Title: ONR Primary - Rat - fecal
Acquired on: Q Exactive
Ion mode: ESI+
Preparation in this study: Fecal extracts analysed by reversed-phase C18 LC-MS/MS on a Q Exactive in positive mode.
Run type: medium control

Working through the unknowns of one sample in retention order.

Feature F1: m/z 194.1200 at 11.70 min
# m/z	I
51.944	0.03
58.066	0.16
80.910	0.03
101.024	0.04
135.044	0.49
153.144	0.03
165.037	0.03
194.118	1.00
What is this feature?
By mass alone: 58.066 C3H8N+. No formula scored well. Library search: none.

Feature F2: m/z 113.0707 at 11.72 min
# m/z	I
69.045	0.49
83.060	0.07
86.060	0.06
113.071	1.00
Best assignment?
[M+H]+ of C5H8N2O; best candidate, uncertain: OCCn1ccnc1. Likely class: Azoles.
Structure candidates for C5H8N2O [M+H]+, most likely first: 58% OCCn1ccnc1 | 42% other
Assigned peaks: m/z 113.071 C5H9N2O+ precursor | m/z 86.060 C4H8NO+ (HCN lost) | m/z 83.060 C4H7N2+ (CH2O lost) | m/z 69.045 C3H5N2+ (C2H4O lost)

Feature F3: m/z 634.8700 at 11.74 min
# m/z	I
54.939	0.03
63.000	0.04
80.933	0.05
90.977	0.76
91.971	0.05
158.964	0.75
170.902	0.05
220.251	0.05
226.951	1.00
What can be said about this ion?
Reads as inorganic or metal-containing ion.

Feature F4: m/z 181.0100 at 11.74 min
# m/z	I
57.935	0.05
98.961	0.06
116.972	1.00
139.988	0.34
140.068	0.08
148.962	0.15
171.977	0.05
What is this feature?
Reads as inorganic or metal-containing ion.

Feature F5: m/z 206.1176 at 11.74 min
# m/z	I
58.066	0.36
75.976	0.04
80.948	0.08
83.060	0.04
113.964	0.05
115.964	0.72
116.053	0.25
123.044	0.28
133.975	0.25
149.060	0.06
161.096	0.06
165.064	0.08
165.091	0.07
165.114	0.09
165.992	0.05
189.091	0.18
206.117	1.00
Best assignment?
The ion is C12H16NO2+. A better scan would help confirm this.

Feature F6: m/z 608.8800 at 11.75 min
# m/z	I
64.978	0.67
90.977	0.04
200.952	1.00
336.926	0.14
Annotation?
Reads as inorganic or metal-containing ion.

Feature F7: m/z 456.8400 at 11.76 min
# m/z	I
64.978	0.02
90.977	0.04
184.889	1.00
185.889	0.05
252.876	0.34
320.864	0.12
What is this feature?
Reads as inorganic or metal-containing ion.

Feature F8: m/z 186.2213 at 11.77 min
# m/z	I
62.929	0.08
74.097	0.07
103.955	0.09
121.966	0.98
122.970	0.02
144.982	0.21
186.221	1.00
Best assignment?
Tentative composition C12H28N+. Much of the strong signal is not assigned to this ion.
